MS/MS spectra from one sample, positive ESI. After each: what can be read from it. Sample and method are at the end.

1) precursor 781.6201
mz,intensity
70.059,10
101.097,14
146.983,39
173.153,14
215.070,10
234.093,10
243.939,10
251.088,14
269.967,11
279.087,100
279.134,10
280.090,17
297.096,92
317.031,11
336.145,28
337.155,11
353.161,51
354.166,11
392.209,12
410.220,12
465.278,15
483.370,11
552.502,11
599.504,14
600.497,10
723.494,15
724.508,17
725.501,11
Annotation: By mass alone: 101.097 C6H13O+. RT 12.4 min.

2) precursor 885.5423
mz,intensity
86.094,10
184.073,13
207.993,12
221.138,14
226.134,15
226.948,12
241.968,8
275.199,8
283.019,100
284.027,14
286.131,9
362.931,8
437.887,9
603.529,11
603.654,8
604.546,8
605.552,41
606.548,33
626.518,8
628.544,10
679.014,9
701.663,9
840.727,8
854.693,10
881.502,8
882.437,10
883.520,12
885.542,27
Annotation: Best ion formula, uncertain: C45H83NaO13P+. (p = 0.58). RT 13.2 min.
Peaks: m/z 605.552 C39H73O4+; m/z 885.542 precursor

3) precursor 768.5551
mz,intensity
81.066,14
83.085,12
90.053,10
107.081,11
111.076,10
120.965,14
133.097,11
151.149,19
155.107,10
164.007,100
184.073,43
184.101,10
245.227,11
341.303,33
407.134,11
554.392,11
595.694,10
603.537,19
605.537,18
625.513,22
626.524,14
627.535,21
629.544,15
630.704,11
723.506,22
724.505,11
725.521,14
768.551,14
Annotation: Best ion formula, uncertain: C43H79NO8P+. (p = 0.58). RT 10.6 min.
Peaks: m/z 83.085 C6H11+; m/z 151.149 C11H19+; m/z 155.107 C9H15O2+; m/z 245.227 C18H29+; m/z 341.303 C21H41O3+; m/z 603.537 C39H71O4+ (loss of C4H8NO4P); m/z 626.524 C37H73NO4P+ (loss of C6H6O4); m/z 627.535 C41H71O4+ (loss of C2H8NO4P); m/z 768.551 precursor

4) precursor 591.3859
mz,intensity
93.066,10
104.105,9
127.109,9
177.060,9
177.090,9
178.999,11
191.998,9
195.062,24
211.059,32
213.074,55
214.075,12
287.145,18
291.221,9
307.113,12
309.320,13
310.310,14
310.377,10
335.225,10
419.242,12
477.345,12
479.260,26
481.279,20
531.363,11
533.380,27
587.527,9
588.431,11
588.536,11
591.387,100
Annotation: Precursor loses C2H4O2 to 531.363. RT 10.2 min.

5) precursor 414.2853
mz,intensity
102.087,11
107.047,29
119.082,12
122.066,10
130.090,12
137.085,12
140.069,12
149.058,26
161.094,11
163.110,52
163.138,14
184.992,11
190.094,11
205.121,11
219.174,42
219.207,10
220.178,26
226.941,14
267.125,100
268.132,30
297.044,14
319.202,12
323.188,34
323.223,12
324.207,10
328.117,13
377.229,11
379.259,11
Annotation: Best ion formula, uncertain: C22H40NO6+. Much of the strong signal is not assigned to this ion. RT 5.8 min.

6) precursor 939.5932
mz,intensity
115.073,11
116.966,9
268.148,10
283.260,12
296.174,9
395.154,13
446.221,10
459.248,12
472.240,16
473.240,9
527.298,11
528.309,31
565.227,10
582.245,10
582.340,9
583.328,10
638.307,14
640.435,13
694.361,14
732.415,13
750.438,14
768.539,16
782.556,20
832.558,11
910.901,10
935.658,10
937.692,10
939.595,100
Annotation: [M+Na]+ of C56H84O10; best candidate, uncertain: CC(C)(C)c1cc(CCC(=O)OCC(CO)(COC(=O)CCc2cc(C(C)(C)C)c(O)c(C(C)(C)C)c2)COC(=O)CCc2cc(C(C)(C)C)c(O)c(C(C)(C)C)c2)cc(C(C)(C)C)c1O. Another ion of the same compound would help confirm this. (p = 0.59). RT 10.2 min.
Peaks: m/z 283.260 C18H35O2+; m/z 583.328 C34H47O8+; m/z 939.595 precursor

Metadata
Source given for the study: Homo sapiens
Acquired on: maXis
Preparation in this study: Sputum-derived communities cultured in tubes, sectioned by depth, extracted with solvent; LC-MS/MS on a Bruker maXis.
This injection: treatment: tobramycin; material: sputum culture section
Study: 3D WinCF Tubes
